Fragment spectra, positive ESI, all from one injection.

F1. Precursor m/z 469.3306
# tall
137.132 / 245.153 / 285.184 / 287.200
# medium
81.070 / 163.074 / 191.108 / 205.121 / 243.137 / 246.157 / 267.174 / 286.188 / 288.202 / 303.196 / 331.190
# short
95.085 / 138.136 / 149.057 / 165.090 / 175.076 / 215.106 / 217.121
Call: Ion formula probably C30H45O4+. Estimated probability 0.66. Retention time: 9.8 min.
Annotated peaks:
  81.070: C6H9+
  95.085: C7H11+
  137.132: C10H17+
  163.074: C10H11O2+
  165.090: C10H13O2+
  205.121: C13H17O2+
  215.106: C14H15O2+
  217.121: C14H17O2+
  243.137: C16H19O2+
  245.153: C16H21O2+
  267.174: C19H23O+
  285.184: C19H25O2+ (loss of C11H20O2)
  287.200: C19H27O2+ (loss of C11H18O2)
  303.196: C19H27O3+ (loss of C11H18O)
  331.190: C20H27O4+ (loss of C10H18)
Chance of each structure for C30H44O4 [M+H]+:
  CC(C)c1cc2c(c(O)c1O)C1(C(=O)OC3CC4CCC3(C)C4(C)C)CCCC(C)(C)C1CC2 (in silico): 0.08
  CC(C)c1cc2c(c(O)c1O)C1(C(=O)OC3C4(C)CCC(C4)C3(C)C)CCCC(C)(C)C1CC2 (in silico): 0.03
  not listed: 0.89

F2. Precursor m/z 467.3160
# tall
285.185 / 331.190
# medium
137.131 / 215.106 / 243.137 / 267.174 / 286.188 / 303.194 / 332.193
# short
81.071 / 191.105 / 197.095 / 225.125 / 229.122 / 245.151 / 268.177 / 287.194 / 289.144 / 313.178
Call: Ion C30H43O4+, likely [M+H]+ of C30H42O4; structure open. Estimated probability 0.82. Retention time: 9.5 min.
Annotated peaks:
  137.131: C10H17+
  191.105: C12H15O2+
  215.106: C14H15O2+
  243.137: C16H19O2+
  267.174: C19H23O+
  285.185: C19H25O2+ (loss of C11H18O2)
  303.194: C19H27O3+ (loss of C11H16O)
  331.190: C20H27O4+ (loss of C10H16)

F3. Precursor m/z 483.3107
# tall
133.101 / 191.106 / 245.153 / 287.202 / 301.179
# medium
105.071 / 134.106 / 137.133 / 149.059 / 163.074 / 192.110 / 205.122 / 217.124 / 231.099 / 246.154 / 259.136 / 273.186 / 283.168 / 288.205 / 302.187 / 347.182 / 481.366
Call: Ion formula probably C30H43O5+. This spectrum alone may not be enough to confirm it. Estimated probability 0.56. Retention time: 8.9 min.
Annotated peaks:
  133.101: C10H13+
  137.133: C10H17+
  149.059: C9H9O2+
  191.106: C12H15O2+
  205.122: C13H17O2+
  245.153: C16H21O2+
  283.168: C19H23O2+
  301.179: C19H25O3+ (loss of C11H18O2)
  302.187: C19H26O3+•
  347.182: C20H27O5+ (loss of C10H16)

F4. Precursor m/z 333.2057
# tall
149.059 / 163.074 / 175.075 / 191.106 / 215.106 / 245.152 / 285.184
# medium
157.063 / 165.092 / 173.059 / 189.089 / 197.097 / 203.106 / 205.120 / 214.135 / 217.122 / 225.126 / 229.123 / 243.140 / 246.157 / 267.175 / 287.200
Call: Likely Carnosic acid, CC(C)c1cc2c(c(O)c1O)C1(C(=O)O)CCCC(C)(C)C1CC2 or a close isomer (C20H28O4, [M+H]+). Estimated probability 0.82. Retention time: 9.8 min.
Annotated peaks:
  149.059: C9H9O2+ (loss of C11H20O2)
  163.074: C10H11O2+ (loss of C10H18O2)
  173.059: C11H9O2+ (loss of C9H20O2)
  175.075: C11H11O2+ (loss of C9H18O2)
  191.106: C12H15O2+ (loss of C8H14O2)
  203.106: C13H15O2+ (loss of C7H14O2)
  205.120: C13H17O2+ (loss of C7H12O2)
  214.135: C15H18O+•
  215.106: C14H15O2+ (loss of C6H14O2)
  217.122: C14H17O2+ (loss of C6H12O2)
  229.123: C15H17O2+ (loss of C5H12O2)
  245.152: C16H21O2+ (loss of C4H8O2)
  285.184: C19H25O2+ (loss of CH4O2)
  287.200: C19H27O2+ (loss of CH2O2)
Chance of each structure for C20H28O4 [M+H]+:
  Carnosic acid, CC(C)c1cc2c(c(O)c1O)C1(C(=O)O)CCCC(C)(C)C1CC2: 0.25
  CC(C)c1cc(O)c2c(c1O)CCC1C(C)(C)CCCC21C(=O)O: 0.09
  CC(C)c1cc2c(c(O)c1O)C1(OC=O)CCCC(C)(C)C1CC2: 0.09
  not listed: 0.57

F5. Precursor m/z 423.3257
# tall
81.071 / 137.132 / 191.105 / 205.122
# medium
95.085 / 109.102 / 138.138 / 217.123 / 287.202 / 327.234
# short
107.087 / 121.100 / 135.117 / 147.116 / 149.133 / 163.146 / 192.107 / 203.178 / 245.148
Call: Ion formula probably C29H43O2+. Estimated probability 0.79. Retention time: 9.6 min.
Annotated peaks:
  81.071: C6H9+
  95.085: C7H11+
  109.102: C8H13+
  121.100: C9H13+
  135.117: C10H15+
  137.132: C10H17+
  147.116: C11H15+
  191.105: C12H15O2+
  203.178: C15H23+
  205.122: C13H17O2+
Chance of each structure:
  CC(C)=CCCC(C)=CCCC(C)=CCCC1(C)CCc2c(CO)c(O)c(C)c(C)c2O1 as [M+H-H2O]+: 0.10
  C=C(C)C(C=CC(C)C1CCC2C3C(=O)C=C4CC(O)CCC4(C)C3=CCC12C)CC as [M+H]+: 0.05
  not listed: 0.85

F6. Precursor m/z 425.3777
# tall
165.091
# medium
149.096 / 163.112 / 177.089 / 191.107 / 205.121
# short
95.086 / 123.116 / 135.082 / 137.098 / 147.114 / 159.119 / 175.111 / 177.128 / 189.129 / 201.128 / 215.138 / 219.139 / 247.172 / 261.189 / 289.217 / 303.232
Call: Low-mass fragments fit 163.112 C11H15O+, 149.096 C10H13O+. Retention time: 10.5 min.

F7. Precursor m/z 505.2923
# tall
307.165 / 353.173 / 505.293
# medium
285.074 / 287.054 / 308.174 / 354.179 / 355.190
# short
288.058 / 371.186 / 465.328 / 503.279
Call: Tentative formulas, best first: C30H42NaO5+ (score 0.13, explains 73%). Retention time: 8.7 min.

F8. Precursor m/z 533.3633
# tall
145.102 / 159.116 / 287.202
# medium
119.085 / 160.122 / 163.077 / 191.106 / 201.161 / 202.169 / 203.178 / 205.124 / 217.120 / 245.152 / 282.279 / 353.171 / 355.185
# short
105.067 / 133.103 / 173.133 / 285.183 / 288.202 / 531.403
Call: Low-mass fragments fit 159.116 C12H15+, 119.085 C9H11+. Retention time: 10.0 min.

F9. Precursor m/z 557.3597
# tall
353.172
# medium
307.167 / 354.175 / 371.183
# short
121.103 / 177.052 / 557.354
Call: Ion formula probably C35H50NaO4+. Another ion of the same compound would help confirm this. Estimated probability 0.84. Retention time: 10.2 min.
Annotated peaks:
  177.052: C8H10NaO3+
  307.167: C21H23O2+
  557.354: C35H50NaO4+ precursor

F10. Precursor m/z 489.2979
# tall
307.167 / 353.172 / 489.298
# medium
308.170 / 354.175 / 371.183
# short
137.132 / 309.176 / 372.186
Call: Ion C30H42NaO4+, likely [M+Na]+ of C30H42O4; structure open. Another ion of the same compound would help confirm this. Estimated probability 0.79. Retention time: 9.5 min.

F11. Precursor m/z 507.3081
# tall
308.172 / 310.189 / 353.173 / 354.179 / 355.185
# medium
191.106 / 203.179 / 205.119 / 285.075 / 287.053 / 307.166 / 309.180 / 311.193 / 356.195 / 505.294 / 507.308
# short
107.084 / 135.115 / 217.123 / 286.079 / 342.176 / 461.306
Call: Low-mass fragments fit 107.084 C8H11+. Tentative formulas, best first: C30H44NaO5+ (score 0.09, explains 78%). Retention time: 8.8 min.

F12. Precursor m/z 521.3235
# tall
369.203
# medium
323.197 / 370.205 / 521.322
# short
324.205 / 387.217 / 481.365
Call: Ion formula probably C31H46NaO5+. Estimated probability 0.58. Retention time: 9.6 min.
Annotated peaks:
  323.197: C20H28NaO2+ (loss of C11H18O3)
  521.322: C31H46NaO5+ precursor

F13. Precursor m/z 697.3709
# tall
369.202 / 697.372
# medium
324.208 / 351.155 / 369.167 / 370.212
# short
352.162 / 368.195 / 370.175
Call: Tentative formulas, best first: C41H54NaO8+ (score 0.10, explains 100%). Retention time: 9.1 min.

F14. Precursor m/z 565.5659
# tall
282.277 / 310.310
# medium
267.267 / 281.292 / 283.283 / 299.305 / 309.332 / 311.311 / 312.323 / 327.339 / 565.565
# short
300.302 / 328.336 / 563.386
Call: Ion formula probably C36H73N2O2+. This spectrum alone may not be enough to confirm it. Estimated probability 0.83. Retention time: 10.7 min.
Annotated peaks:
  267.267: C18H35O+
  282.277: C18H36NO+
  299.305: C18H39N2O+
  310.310: C20H40NO+
  565.565: C36H73N2O2+ precursor
Chance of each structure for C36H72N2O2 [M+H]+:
  N-[2-(hexadecanoylamino)ethyl]octadecanamide, CCCCCCCCCCCCCCCCCC(=O)NCCNC(=O)CCCCCCCCCCCCCCC: 0.11
  CCCCCCCCCCCCCCCC(=O)NCCN(CC)C(=O)CCCCCCCCCCCCCCC (in silico): 0.05
  not listed: 0.84

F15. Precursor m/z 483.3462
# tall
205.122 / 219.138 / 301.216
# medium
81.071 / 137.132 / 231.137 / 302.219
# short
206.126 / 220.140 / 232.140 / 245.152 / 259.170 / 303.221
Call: Ion formula probably C31H47O4+. Estimated probability 0.83. Retention time: 10.2 min.
Annotated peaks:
  137.132: C10H17+
  205.122: C13H17O2+
  219.138: C14H19O2+
  231.137: C15H19O2+
  245.152: C16H21O2+
  301.216: C20H29O2+ (loss of C11H18O2)

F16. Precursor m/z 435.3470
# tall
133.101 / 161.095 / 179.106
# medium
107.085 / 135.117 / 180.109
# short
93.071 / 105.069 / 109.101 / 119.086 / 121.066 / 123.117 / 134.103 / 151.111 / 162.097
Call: Tentatively 3-O-palmitoylloliolide, CCCCCCCCCCCCCCCC(=O)OC1CC(C)(C)C2=CC(=O)OC2(C)C1 or a related isomer (C27H46O4, [M+H]+). Estimated probability 0.52. Retention time: 10.1 min.
Annotated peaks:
  105.069: C8H9+
  107.085: C8H11+
  123.117: C9H15+
  133.101: C10H13+
  135.117: C10H15+
  161.095: C11H13O+
  179.106: C11H15O2+
Chance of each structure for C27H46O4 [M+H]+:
  3-O-palmitoylloliolide, CCCCCCCCCCCCCCCC(=O)OC1CC(C)(C)C2=CC(=O)OC2(C)C1: 0.52
  not listed: 0.48

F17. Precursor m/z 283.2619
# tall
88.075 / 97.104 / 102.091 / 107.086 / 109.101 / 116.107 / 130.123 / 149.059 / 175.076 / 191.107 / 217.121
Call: The ion is C18H35O2+. This scan alone may not settle the call. Some main peaks are unassigned, so the spectrum may be mixed. Retention time: 9.0 min.

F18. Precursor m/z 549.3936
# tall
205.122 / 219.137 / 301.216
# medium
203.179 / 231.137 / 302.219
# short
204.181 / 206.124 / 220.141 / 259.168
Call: Ion formula probably C36H53O4+. Estimated probability 0.88. Retention time: 10.4 min.
Annotated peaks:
  203.179: C15H23+
  205.122: C13H17O2+
  219.137: C14H19O2+
  231.137: C15H19O2+
  301.216: C20H29O2+

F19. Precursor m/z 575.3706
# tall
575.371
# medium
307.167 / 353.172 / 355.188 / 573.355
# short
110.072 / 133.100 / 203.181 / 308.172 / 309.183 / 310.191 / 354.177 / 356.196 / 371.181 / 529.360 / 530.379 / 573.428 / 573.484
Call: Ion C35H52NaO5+, likely [M+Na]+ of C35H52O5; structure open. Estimated probability 0.84. Retention time: 9.5 min.
Annotated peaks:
  309.183: C21H25O2+
  371.181: C20H28NaO5+
  575.371: C35H52NaO5+ precursor

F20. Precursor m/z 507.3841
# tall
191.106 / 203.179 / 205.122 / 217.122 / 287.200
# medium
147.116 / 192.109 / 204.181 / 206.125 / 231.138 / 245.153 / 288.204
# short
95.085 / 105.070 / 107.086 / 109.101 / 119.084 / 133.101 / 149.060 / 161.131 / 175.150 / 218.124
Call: Low-mass fragments fit 161.131 C12H17+, 147.116 C11H15+, 133.101 C10H13+, 109.101 C8H13+, 95.085 C7H11+. Retention time: 9.5 min.

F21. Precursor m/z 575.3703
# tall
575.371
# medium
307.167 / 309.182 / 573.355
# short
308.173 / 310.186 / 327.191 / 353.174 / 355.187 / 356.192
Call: Ion C35H52NaO5+, likely [M+Na]+ of C35H52O5; structure open. Retention time: 10.1 min.

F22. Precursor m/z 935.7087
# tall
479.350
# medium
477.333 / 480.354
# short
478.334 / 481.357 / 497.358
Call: Ion formula probably C60H96NaO6+. Estimated probability 0.81. Retention time: 9.0 min.

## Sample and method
Source given for the study: food metagenome
Mass spectrometer: maXis
Material: dried rosemary
Method: C18 reverse phase UHPLC, maXis Impact HD, ESI positive, LC-MS/MS
Extract: ethanol-water (19:1)
Food source: plant
Study: GFOP - Food - Italy - Italy plate1
Tags: food, Italy
